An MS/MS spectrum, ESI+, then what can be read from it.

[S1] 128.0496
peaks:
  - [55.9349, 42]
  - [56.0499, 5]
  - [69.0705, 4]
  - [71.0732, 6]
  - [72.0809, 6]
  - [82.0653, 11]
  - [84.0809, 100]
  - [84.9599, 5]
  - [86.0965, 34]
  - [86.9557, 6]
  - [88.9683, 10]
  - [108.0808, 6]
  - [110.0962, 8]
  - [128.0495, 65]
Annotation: Ion formula probably C9H6N+. This ion alone may not settle the call. Much of the strong signal is not assigned to this ion. RT 2.4 min.

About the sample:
Sample origin: Rattus norvegicus
Acquired on: Q Exactive
Preparation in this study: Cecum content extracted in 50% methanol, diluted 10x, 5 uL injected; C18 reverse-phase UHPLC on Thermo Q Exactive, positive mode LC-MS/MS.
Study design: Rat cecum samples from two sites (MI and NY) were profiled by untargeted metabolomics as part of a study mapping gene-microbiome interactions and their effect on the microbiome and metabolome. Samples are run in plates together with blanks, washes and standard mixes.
Sample metadata: extract: 50% MeOH; material: cecum; setting: site MI; method: C18 reverse phase, positive mode, Q Exactive
Project: CMI - SEED - Cecum Metabolomics
MassIVE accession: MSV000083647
